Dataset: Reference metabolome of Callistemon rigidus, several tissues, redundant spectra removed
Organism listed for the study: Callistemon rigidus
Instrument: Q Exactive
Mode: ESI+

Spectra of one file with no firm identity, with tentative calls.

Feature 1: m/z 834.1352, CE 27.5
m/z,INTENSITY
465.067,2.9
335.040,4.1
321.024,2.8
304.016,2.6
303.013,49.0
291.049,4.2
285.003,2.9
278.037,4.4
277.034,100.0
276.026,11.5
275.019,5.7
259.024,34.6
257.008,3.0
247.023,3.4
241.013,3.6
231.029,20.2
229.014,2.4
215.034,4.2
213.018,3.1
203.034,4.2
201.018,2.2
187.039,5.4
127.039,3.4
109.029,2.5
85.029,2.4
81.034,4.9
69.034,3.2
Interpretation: Ion C35H32NO23+, likely [M+NH4]+ of C35H28O23; structure open. Likely class: Tannins. Confidence 0.86.
Fragment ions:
  81.034 C5H5O+
  187.039 C11H7O3+
  203.034 C11H7O4+
  215.034 C12H7O4+
  231.029 C12H7O5+
  259.024 C13H7O6+
  275.019 C13H7O7+
  276.026 C13H8O7+•
  277.034 C13H9O7+
  291.049 C14H11O7+
  335.040 C15H11O9+

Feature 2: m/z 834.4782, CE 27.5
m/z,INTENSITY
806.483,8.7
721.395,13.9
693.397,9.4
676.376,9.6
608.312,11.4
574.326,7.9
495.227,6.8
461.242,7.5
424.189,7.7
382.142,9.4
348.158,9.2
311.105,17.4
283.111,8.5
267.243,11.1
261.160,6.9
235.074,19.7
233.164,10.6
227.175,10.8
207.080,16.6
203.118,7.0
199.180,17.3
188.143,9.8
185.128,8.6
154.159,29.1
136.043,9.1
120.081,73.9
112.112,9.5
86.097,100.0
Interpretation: Small ions: 154.159 C10H20N+, 120.081 C8H10N+, 112.112 C7H14N+, 86.097 C5H12N+. Possible markers: 120.081 (phenylalanine immonium), 86.097 (leucine or isoleucine immonium).

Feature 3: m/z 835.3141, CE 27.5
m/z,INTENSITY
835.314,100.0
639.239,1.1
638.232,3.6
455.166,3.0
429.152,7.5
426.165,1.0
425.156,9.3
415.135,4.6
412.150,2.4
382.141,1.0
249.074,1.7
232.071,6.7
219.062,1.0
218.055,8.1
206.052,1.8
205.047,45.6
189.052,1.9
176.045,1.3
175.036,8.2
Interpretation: Ion C42H52NaO16+, likely [M+Na]+ of C42H52O16; structure open. Confidence 0.74.
Fragment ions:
  175.036 C8H8NaO3+
  189.052 C9H10NaO3+
  205.047 C9H10NaO4+
  218.055 C10H11NaO4+•
  232.071 C11H13NaO4+•
  425.156 C22H26NaO7+
  429.152 C21H26NaO8+
  455.166 C32H23O3+
  835.314 precursor
Ranked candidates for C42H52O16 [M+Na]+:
  COc1cc(C(O)C(CO)Oc2c(OC)cc(C(O)C(CO)Oc3c(OC)cc(C4Oc5c(OC)cc(CCCO)cc5C4CO)cc3OC)cc2OC)ccc1O (in silico), p=0.20
  other, p=0.80

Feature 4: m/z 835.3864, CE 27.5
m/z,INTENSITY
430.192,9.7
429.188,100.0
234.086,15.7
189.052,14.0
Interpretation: Tentative composition C44H60NaO14+. Confidence 0.52.
Fragment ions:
  189.052 C9H10NaO3+
  234.086 C11H15NaO4+•
  429.188 C22H30NaO7+

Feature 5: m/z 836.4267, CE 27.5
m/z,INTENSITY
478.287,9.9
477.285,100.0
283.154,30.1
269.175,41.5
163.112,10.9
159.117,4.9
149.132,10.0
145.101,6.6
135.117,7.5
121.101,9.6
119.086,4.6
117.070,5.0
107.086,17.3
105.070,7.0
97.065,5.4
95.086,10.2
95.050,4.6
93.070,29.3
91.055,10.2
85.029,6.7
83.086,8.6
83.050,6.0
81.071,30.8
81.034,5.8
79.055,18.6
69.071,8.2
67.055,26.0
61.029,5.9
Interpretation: Ion C39H66NO18+, likely [M+NH4]+ of C39H62O18; structure open. Confidence 0.81.
Fragment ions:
  61.029 C2H5O2+
  67.055 C5H7+
  69.071 C5H9+
  79.055 C6H7+
  81.034 C5H5O+
  81.071 C6H9+
  83.050 C5H7O+
  83.086 C6H11+
  85.029 C4H5O2+
  91.055 C7H7+
  93.070 C7H9+
  95.050 C6H7O+
  95.086 C7H11+
  97.065 C6H9O+
  105.070 C8H9+
  107.086 C8H11+
  117.070 C9H9+
  119.086 C9H11+
  121.101 C9H13+
  135.117 C10H15+
  145.101 C11H13+
  149.132 C11H17+
  159.117 C12H15+
  163.112 C11H15O+
  269.175 C15H25O4+
  283.154 C15H23O5+
  477.285 C27H41O7+

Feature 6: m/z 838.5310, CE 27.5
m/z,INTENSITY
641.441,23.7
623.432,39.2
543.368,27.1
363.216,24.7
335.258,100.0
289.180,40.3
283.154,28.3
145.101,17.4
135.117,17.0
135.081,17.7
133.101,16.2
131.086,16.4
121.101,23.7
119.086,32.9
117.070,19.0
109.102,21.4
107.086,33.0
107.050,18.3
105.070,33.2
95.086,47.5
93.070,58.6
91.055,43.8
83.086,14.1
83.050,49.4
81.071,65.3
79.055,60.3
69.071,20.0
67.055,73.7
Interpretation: Small ions: 145.101 C11H13+, 135.117 C10H15+, 135.081 C9H11O+, 133.101 C10H13+, 131.086 C10H11+, 121.101 C9H13+, 119.086 C9H11+, 117.070 C9H9+, 109.102 C8H13+, 107.086 C8H11+, 107.050 C7H7O+, 105.070 C8H9+, 95.086 C7H11+, 93.070 C7H9+, 91.055 C7H7+, 83.050 C5H7O+, 81.071 C6H9+. Possible markers: 91.055 (benzyl or tropylium).

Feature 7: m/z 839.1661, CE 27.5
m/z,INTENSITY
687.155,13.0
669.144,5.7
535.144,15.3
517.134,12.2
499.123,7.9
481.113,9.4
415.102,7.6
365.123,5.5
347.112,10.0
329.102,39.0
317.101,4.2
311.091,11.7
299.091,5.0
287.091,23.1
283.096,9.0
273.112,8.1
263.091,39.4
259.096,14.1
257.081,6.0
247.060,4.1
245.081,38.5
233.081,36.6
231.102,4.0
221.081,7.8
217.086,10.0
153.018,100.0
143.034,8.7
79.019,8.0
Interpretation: Tentative composition C39H35O21+. Confidence 0.58.
Fragment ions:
  79.019 C5H3O+
  143.034 C6H7O4+
  153.018 C7H5O4+
  217.086 C13H13O3+
  221.081 C12H13O4+
  231.102 C14H15O3+
  233.081 C13H13O4+
  245.081 C14H13O4+
  247.060 C13H11O5+
  257.081 C15H13O4+
  259.096 C15H15O4+
  263.091 C14H15O5+
  273.112 C16H17O4+
  283.096 C17H15O4+
  287.091 C16H15O5+
  299.091 C17H15O5+
  311.091 C18H15O5+
  329.102 C18H17O6+
  347.112 C18H19O7+
  365.123 C18H21O8+
  415.102 C21H19O9+
  481.113 C25H21O10+
  499.123 C25H23O11+
  517.134 C25H25O12+
  535.144 C25H27O13+
  669.144 C32H29O16+
  687.155 C32H31O17+

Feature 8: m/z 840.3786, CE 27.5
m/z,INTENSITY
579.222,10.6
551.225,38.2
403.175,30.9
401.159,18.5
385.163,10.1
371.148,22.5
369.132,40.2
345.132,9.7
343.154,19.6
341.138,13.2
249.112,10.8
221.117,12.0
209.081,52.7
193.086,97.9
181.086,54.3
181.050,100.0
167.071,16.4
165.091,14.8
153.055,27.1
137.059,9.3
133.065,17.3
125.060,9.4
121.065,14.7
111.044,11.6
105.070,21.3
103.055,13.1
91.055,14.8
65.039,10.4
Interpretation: Small ions: 167.071 C9H11O3+, 153.055 C8H9O3+, 125.060 C7H9O2+, 121.065 C8H9O+, 111.044 C6H7O2+, 105.070 C8H9+, 103.055 C8H7+, 91.055 C7H7+.
